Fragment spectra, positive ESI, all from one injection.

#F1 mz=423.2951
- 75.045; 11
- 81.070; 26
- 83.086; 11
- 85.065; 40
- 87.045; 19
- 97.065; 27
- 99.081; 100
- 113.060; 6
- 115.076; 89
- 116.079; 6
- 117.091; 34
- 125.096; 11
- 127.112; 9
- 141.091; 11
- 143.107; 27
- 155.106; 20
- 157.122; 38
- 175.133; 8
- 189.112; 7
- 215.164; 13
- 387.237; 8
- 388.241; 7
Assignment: Formula candidates: C21H43O8+ (score 0.80, explains 94%); C22H39N4O4+ (score 0.09, explains 94%). Top candidate: [M+H]+ of C21H42O8. Under C21H43O8+: assigned ions: 215.164 C12H23O3+, 189.112 C9H17O4+, 175.133 C9H19O3+, 157.122 C9H17O2+, 155.106 C9H15O2+, 143.107 C8H15O2+, 141.091 C8H13O2+, 127.112 C8H15O+, 125.096 C8H13O+, 117.091 C6H13O2+, 115.076 C6H11O2+, 113.060 C6H9O2+, 99.081 C6H11O+, 97.065 C6H9O+, 87.045 C4H7O2+, 85.065 C5H9O+, 83.086 C6H11+, 81.070 C6H9+, 75.045 C3H7O2+. Eluted at 3.9 min.

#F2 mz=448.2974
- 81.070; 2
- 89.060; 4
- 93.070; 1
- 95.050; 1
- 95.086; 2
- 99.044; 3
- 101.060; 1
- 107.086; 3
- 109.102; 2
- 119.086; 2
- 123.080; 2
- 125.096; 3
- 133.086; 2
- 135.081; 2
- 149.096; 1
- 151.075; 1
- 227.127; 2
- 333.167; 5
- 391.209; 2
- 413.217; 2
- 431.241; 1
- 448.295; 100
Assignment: Low-mass fragments fit 135.081 C9H11O+, 119.086 C9H11+, 109.102 C8H13+, 107.086 C8H11+, 101.060 C5H9O2+, 99.044 C5H7O2+, 95.086 C7H11+, 95.050 C6H7O+, 93.070 C7H9+, 89.060 C4H9O2+, 81.070 C6H9+. Eluted at 3.9 min.

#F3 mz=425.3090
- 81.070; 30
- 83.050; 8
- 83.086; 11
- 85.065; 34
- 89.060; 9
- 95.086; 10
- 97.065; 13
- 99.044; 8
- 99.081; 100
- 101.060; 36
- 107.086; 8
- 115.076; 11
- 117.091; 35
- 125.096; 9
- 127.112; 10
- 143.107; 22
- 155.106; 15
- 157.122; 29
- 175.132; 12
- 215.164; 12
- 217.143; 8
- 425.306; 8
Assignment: C21H45O8+; most likely C21H44O8 as [M+H]+. No structure assigned. Eluted at 4.0 min.
Fragment ions: 217.143: C11H21O4+; 215.164: C12H23O3+; 175.132: C9H19O3+; 157.122: C9H17O2+; 155.106: C9H15O2+; 143.107: C8H15O2+; 127.112: C8H15O+; 125.096: C8H13O+; 117.091: C6H13O2+; 115.076: C6H11O2+; 107.086: C8H11+; 101.060: C5H9O2+; 99.081: C6H11O+; 99.044: C5H7O2+; 97.065: C6H9O+; 95.086: C7H11+; 89.060: C4H9O2+; 85.065: C5H9O+; 83.086: C6H11+; 83.050: C5H7O+; 81.070: C6H9+

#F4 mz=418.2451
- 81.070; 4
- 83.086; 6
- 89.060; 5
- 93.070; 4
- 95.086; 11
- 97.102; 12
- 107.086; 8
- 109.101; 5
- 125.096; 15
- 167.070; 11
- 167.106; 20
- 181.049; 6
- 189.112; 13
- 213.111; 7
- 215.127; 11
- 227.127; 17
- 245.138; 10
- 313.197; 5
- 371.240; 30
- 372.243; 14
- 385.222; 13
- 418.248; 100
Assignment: Low-mass fragments fit 109.101 C8H13+, 107.086 C8H11+, 97.102 C7H13+, 95.086 C7H11+, 93.070 C7H9+, 89.060 C4H9O2+, 83.086 C6H11+, 81.070 C6H9+. Eluted at 4.0 min.

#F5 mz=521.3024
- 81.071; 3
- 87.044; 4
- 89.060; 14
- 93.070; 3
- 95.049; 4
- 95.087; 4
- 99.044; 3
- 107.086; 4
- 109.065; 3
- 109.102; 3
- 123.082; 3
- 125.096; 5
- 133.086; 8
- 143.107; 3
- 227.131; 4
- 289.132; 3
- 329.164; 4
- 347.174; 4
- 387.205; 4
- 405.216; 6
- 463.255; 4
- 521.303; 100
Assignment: Low-mass fragments fit 143.107 C8H15O2+, 125.096 C8H13O+, 109.065 C7H9O+, 107.086 C8H11+, 99.044 C5H7O2+, 95.049 C6H7O+, 93.070 C7H9+, 89.060 C4H9O2+, 87.044 C4H7O2+. Eluted at 4.0 min.

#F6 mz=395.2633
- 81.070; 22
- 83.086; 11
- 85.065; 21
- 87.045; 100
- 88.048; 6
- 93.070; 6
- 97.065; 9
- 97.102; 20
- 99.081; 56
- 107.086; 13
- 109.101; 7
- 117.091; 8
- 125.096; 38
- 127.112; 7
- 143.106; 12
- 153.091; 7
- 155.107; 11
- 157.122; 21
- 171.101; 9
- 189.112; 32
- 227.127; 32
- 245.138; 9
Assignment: Formula candidates: C19H39O8+ (score 0.73, explains 90%). Top candidate: [M+H]+ of C19H38O8. Under C19H39O8+: fragment formulas: 189.112 C9H17O4+, 171.101 C9H15O3+, 157.122 C9H17O2+, 155.107 C9H15O2+, 153.091 C9H13O2+, 143.106 C8H15O2+, 127.112 C8H15O+, 125.096 C8H13O+, 117.091 C6H13O2+, 109.101 C8H13+, 107.086 C8H11+, 99.081 C6H11O+, 97.102 C7H13+, 97.065 C6H9O+, 93.070 C7H9+, 87.045 C4H7O2+, 85.065 C5H9O+, 83.086 C6H11+, 81.070 C6H9+. Eluted at 4.0 min.

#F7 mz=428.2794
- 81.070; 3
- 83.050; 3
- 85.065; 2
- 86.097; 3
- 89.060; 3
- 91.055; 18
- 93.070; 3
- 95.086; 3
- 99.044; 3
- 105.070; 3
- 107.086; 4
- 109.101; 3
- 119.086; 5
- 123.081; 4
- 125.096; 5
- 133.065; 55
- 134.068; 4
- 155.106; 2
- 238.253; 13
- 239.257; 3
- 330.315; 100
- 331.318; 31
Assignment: Low-mass fragments fit 119.086 C9H11+, 91.055 C7H7+. Eluted at 4.1 min.

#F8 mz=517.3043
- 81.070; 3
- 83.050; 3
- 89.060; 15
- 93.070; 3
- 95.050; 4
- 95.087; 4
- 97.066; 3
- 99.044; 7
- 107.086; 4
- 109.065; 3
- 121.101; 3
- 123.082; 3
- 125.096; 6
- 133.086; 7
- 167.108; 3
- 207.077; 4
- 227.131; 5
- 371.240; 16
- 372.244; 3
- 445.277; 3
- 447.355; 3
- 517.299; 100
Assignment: Low-mass fragments fit 121.101 C9H13+, 109.065 C7H9O+, 107.086 C8H11+, 99.044 C5H7O2+, 95.050 C6H7O+, 93.070 C7H9+, 89.060 C4H9O2+, 81.070 C6H9+. Eluted at 4.1 min.

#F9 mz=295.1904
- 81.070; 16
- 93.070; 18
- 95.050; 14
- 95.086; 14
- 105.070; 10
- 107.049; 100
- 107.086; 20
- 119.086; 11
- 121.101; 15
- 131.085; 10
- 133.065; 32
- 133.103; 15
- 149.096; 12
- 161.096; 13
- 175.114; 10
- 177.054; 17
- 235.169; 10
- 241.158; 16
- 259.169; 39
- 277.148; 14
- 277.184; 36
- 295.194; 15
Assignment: C17H27O4+; most likely C17H26O4 as [M+H]+. No structure assigned. Eluted at 4.2 min.
Fragment ions: 259.169: C17H23O2+ loss of 2 H2O; 241.158: C17H21O+ loss of 3 H2O; 235.169: C15H23O2+ loss of C2H4O2; 161.096: C11H13O+; 149.096: C10H13O+; 133.065: C9H9O+; 131.085: C10H11+; 121.101: C9H13+; 119.086: C9H11+; 107.086: C8H11+; 107.049: C7H7O+; 105.070: C8H9+; 95.086: C7H11+; 95.050: C6H7O+; 93.070: C7H9+; 81.070: C6H9+

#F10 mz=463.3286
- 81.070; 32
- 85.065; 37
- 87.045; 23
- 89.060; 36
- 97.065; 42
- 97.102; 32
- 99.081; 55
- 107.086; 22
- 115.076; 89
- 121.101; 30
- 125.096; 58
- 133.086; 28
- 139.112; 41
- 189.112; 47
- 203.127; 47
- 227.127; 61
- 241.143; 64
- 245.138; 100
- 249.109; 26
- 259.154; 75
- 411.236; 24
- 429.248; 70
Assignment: Low-mass fragments fit 121.101 C9H13+, 115.076 C6H11O2+, 107.086 C8H11+, 99.081 C6H11O+, 97.102 C7H13+, 97.065 C6H9O+, 89.060 C4H9O2+, 87.045 C4H7O2+, 85.065 C5H9O+, 81.070 C6H9+. Eluted at 4.2 min.

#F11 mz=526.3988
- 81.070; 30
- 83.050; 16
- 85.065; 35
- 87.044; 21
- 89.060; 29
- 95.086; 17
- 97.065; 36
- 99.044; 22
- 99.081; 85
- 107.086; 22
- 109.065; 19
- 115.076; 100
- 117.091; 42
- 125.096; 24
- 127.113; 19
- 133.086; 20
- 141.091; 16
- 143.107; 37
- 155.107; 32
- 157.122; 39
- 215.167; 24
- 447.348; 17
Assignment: Low-mass fragments fit 117.091 C6H13O2+, 115.076 C6H11O2+, 109.065 C7H9O+, 107.086 C8H11+, 99.081 C6H11O+, 99.044 C5H7O2+, 97.065 C6H9O+, 95.086 C7H11+, 89.060 C4H9O2+, 87.044 C4H7O2+, 85.065 C5H9O+, 83.050 C5H7O+, 81.070 C6H9+. Eluted at 4.2 min.

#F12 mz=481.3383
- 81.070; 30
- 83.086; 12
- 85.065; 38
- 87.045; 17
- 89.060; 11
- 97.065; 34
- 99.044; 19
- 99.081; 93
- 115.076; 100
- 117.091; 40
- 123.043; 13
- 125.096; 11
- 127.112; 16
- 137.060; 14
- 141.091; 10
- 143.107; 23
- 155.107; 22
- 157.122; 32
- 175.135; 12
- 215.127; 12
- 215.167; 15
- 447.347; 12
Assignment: Formula candidates: C25H45N4O5+ (score 0.12, explains 97%). Low-mass fragments fit 117.091 C6H13O2+, 115.076 C6H11O2+, 99.081 C6H11O+, 99.044 C5H7O2+, 97.065 C6H9O+, 89.060 C4H9O2+, 87.045 C4H7O2+, 85.065 C5H9O+, 83.086 C6H11+, 81.070 C6H9+. Eluted at 4.2 min.

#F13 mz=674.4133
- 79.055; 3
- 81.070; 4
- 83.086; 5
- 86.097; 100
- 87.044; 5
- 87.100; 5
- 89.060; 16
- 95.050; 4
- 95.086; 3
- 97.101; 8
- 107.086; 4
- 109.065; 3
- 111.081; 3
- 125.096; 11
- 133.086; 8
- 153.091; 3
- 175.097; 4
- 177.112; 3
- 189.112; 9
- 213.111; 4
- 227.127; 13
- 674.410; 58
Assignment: Low-mass fragments fit 125.096 C8H13O+, 97.101 C7H13+, 89.060 C4H9O2+, 87.044 C4H7O2+, 86.097 C5H12N+. Eluted at 4.3 min.

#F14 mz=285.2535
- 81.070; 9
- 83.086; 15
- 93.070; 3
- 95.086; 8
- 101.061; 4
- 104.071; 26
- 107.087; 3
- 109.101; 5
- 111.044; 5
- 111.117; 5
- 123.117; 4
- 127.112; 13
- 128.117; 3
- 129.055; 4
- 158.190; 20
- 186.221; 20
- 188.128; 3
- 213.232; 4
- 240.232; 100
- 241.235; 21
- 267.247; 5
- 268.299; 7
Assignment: Formula candidates: C16H33N2O2+ (score 0.41, explains 77%). Precursor loses CH3NO to 240.232. Low-mass fragments fit 158.190 C10H24N+, 109.101 C8H13+, 104.071 C4H10NO2+, 95.086 C7H11+, 83.086 C6H11+, 81.070 C6H9+. Eluted at 4.4 min.

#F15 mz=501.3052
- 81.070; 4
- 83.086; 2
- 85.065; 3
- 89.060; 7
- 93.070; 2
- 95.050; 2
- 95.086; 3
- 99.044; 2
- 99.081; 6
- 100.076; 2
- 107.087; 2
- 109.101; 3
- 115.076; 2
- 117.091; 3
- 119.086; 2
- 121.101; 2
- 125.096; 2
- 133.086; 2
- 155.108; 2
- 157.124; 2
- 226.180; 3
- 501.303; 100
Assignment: Low-mass fragments fit 121.101 C9H13+, 119.086 C9H11+, 115.076 C6H11O2+, 109.101 C8H13+, 100.076 C5H10NO+, 99.081 C6H11O+, 99.044 C5H7O2+, 95.086 C7H11+, 95.050 C6H7O+, 93.070 C7H9+, 89.060 C4H9O2+, 85.065 C5H9O+, 83.086 C6H11+, 81.070 C6H9+. Eluted at 4.4 min.

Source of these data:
Source given for the study: environmental samples
Acquired on: Q Exactive
Preparation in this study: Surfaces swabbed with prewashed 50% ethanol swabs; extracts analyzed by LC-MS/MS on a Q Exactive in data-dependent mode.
Material: surface swab
Setting: roommates apartment
Extract: 50% ethanol swab
Study: MS Human Habitat Group 4
Tags: Room, floor, furniture, environment
MassIVE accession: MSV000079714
